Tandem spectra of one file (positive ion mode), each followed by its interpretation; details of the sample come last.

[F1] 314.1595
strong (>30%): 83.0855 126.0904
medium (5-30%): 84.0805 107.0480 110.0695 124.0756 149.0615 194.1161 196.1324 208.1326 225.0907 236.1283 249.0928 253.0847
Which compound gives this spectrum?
Candidate ion formulas, none certain: C15H24NO6+ (score 0.59, explains 68%). Assuming C15H24NO6+: peaks explained: 236.1283 C13H18NO3+, 225.0907 C15H13O2+, 208.1326 C12H18NO2+, 196.1324 C11H18NO2+, 194.1161 C11H16NO2+, 126.0904 C7H12NO+, 124.0756 C7H10NO+, 107.0480 C7H7O+, 84.0805 C5H10N+, 83.0855 C6H11+. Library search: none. tR 197 s.

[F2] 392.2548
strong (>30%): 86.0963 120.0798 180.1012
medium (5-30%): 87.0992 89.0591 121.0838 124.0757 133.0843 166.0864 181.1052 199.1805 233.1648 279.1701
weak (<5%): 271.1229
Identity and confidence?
Tentatively Leu-Ile-Phe, CCC(C)C(NC(=O)C(N)CC(C)C)C(=O)NC(Cc1ccccc1)C(=O)O or a related isomer (C21H33N3O4, [M+H]+). tR 197 s.
Annotated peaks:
  m/z 86.0963 C5H12N+
  m/z 124.0757 C7H10NO+
  m/z 166.0864 C9H12NO2+
  m/z 180.1012 C10H14NO2+
  m/z 199.1805 C11H23N2O+ (C10H11NO3 lost)
  m/z 233.1648 C14H21N2O+ (C7H13NO3 lost)
  m/z 279.1701 C15H23N2O3+ (C6H11NO lost)

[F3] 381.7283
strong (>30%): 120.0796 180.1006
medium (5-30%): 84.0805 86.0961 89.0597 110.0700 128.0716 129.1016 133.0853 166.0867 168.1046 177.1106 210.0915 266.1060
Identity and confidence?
Low-mass fragments fit 110.0700 C5H8N3+, 89.0597 C4H9O2+, 86.0961 C5H12N+, 84.0805 C5H10N+. No formula scored well. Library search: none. tR 196 s.

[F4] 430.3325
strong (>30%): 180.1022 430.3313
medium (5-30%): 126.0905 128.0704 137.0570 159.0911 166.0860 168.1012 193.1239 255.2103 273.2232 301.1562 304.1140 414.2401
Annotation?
Ion formula probably C27H44NO3+. tR 221 s.

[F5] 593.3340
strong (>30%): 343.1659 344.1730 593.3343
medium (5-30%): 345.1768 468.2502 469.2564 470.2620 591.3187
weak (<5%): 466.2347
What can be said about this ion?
Ion C33H45N4O6+, likely [M+H]+ of C33H44N4O6; structure open. Class: Tetrapyrroles and derivatives. tR 216 s.
Ranked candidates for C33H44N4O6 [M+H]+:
  12% CCC1=C(C)C(=O)NC1CC1=NC(=Cc2[nH]c(CC3NC(=O)C(CC)C3C)c(C)c2CCC(=O)O)C(CCC(=O)O)=C1C (in silico)
  4% CCC=C(C)C(Cc1[nH]c(C=C2N=C(CC3NC(=O)C(C)=C3CC)C(C)=C2CCC(=O)O)c(CCC(=O)O)c1C)NC=O
  84% something else
Annotated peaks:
  m/z 344.1730 C22H22N3O+
  m/z 466.2347 C31H32NO3+ (C2H13N3O3 lost)
  m/z 468.2502 C31H34NO3+ (C2H11N3O3 lost)
  m/z 469.2564 C28H37O6+ (C5H8N4 lost)
  m/z 593.3343 C33H45N4O6+ (precursor)

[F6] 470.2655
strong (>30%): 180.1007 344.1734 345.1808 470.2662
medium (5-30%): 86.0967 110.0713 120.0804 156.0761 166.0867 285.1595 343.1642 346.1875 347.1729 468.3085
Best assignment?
Ion formula probably C26H36N3O5+. May be an in-source fragment. tR 213 s.
Annotated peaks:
  m/z 86.0967 C5H12N+
  m/z 110.0713 C5H8N3+
  m/z 156.0761 C6H10N3O2+
  m/z 180.1007 C10H14NO2+
  m/z 285.1595 C17H21N2O2+ (C9H15NO3 lost)
  m/z 343.1642 C19H23N2O4+ (C7H13NO lost)
  m/z 344.1734 C19H24N2O4+•
  m/z 345.1808 C19H25N2O4+ (C7H11NO lost)
  m/z 346.1875 C19H26N2O4+•
  m/z 470.2662 C26H36N3O5+ (precursor)

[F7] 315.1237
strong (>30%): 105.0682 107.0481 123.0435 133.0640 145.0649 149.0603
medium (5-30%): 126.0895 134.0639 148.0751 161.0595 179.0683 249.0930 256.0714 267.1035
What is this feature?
Ion C18H19O5+, likely [M+H]+ of C18H18O5; structure open. tR 207 s.
Annotated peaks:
  m/z 107.0481 C7H7O+
  m/z 123.0435 C7H7O2+ (C11H12O3 lost)
  m/z 133.0640 C9H9O+ (C9H10O4 lost)
  m/z 145.0649 C10H9O+ (C8H10O4 lost)
  m/z 161.0595 C10H9O2+ (C8H10O3 lost)
  m/z 256.0714 C15H12O4+•

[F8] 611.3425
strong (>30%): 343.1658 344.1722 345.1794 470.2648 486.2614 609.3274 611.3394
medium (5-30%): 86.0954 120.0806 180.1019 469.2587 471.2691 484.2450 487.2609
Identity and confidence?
Ion formula probably C33H47N4O7+. Another ion of the same compound would help confirm this. tR 203 s.
Annotated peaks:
  m/z 86.0954 C5H12N+
  m/z 180.1019 C10H14NO2+
  m/z 343.1658 C22H21N3O+•
  m/z 344.1722 C19H24N2O4+•
  m/z 345.1794 C19H25N2O4+
  m/z 484.2450 C31H34NO4+ (C2H13N3O3 lost)
  m/z 486.2614 C31H36NO4+ (C2H11N3O3 lost)
  m/z 611.3394 C33H47N4O7+ (precursor)

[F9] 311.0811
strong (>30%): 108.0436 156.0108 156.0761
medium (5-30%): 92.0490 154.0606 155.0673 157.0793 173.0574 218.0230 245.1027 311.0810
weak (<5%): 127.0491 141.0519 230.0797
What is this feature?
Likely Sulfadimethoxine, COc1cc(NS(=O)(=O)c2ccc(N)cc2)nc(OC)n1 (C12H14N4O4S, [M+H]+). Class: Benzene and substituted derivatives. tR 209 s.
Ranked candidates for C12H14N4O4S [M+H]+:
  79% Sulfadimethoxine, COc1cc(NS(=O)(=O)c2ccc(N)cc2)nc(OC)n1
  9% sulphamoprine, COc1cc(OC)nc(NS(=O)(=O)c2ccc(N)cc2)n1
  5% Sulfadoxine, COc1ncnc(NS(=O)(=O)c2ccc(N)cc2)c1OC
  7% something else
Annotated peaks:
  m/z 92.0490 C6H6N+ (*c1ccc(N)cc1)
  m/z 108.0436 C6H6NO+
  m/z 127.0491 C5H7N2O2+ (C7H8N2O2S lost)
  m/z 154.0606 C6H8N3O2+ (*Nc1cc(OC)nc(OC)n1)
  m/z 156.0108 C6H6NO2S+ (*S(=O)(=O)c1ccc(N)cc1)
  m/z 156.0761 C6H10N3O2+ (*Nc1cc(OC)nc(OC)n1)
  m/z 218.0230 C6H8N3O4S+ (*S(=O)(=O)Nc1cc(OC)nc(OC)n1)
  m/z 245.1027 C12H13N4O2+ (H2O2S lost)
  m/z 311.0810 C12H15N4O4S+ (precursor)

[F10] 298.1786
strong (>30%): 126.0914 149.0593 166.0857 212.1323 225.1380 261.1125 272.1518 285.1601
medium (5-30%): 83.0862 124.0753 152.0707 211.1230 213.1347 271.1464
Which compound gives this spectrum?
Low-mass fragments fit 152.0707 C8H10NO2+, 126.0914 C7H12NO+, 124.0753 C7H10NO+. No formula scored well. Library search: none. tR 221 s.

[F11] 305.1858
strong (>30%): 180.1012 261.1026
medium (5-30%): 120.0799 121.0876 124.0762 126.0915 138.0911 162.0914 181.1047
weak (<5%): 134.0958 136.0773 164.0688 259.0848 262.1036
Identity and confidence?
Ion formula C17H25N2O3+; adduct and structure open. A better scan would help confirm this. tR 195 s.
Annotated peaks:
  m/z 121.0876 C8H11N+•
  m/z 126.0915 C7H12NO+ (C10H13NO2 lost)
  m/z 134.0958 C9H12N+ (C8H13NO3 lost)
  m/z 138.0911 C8H12NO+ (C9H13NO2 lost)
  m/z 162.0914 C10H12NO+ (C7H13NO2 lost)
  m/z 180.1012 C10H14NO2+ (C7H11NO lost)

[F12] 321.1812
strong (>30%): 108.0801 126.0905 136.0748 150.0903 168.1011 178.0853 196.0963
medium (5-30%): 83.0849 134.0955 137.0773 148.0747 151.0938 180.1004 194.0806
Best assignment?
Ion C17H25N2O4+, likely [M+H]+ of C17H24N2O4; structure open. A better scan would help confirm this. tR 211 s.
Annotated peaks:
  m/z 83.0849 C6H11+
  m/z 108.0801 C7H10N+
  m/z 126.0905 C7H12NO+ (C10H13NO3 lost)
  m/z 134.0955 C9H12N+ (C8H13NO4 lost)
  m/z 136.0748 C8H10NO+ (C9H15NO3 lost)
  m/z 148.0747 C9H10NO+ (C8H15NO3 lost)
  m/z 150.0903 C9H12NO+ (C8H13NO3 lost)
  m/z 168.1011 C9H14NO2+ (C8H11NO2 lost)
  m/z 178.0853 C10H12NO2+ (C7H13NO2 lost)
  m/z 180.1004 C10H14NO2+ (C7H11NO2 lost)
  m/z 194.0806 C10H12NO3+ (C7H13NO lost)
  m/z 196.0963 C10H14NO3+ (C7H11NO lost)

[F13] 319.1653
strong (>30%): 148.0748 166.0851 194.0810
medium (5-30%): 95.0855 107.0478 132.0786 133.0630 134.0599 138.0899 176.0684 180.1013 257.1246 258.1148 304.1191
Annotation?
Ion C17H23N2O4+, likely [M+H]+ of C17H22N2O4; structure open. tR 207 s.
Annotated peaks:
  m/z 95.0855 C7H11+
  m/z 107.0478 C7H7O+
  m/z 134.0599 C8H8NO+ (C9H15NO3 lost)
  m/z 138.0899 C8H12NO+ (C9H11NO3 lost)
  m/z 148.0748 C9H10NO+ (C8H13NO3 lost)
  m/z 166.0851 C9H12NO2+ (C8H11NO2 lost)
  m/z 180.1013 C10H14NO2+ (C7H9NO2 lost)
  m/z 194.0810 C10H12NO3+ (C7H11NO lost)

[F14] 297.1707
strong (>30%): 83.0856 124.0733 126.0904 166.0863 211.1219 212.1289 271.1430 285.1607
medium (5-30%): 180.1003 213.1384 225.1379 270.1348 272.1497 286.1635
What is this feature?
Low-mass fragments fit 83.0856 C6H11+. No formula scored well. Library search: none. tR 218 s.

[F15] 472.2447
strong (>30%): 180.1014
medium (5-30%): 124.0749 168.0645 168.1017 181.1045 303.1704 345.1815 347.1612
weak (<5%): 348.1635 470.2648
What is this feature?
Candidate ion formulas, none certain: C25H34N3O6+ (score 0.29, explains 83%). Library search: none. tR 216 s.

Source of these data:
Sample origin: Homo sapiens
Acquired on: maXis
Material: homogenized human fecal material
Method: positive polarity, maXis Q-TOF
Title: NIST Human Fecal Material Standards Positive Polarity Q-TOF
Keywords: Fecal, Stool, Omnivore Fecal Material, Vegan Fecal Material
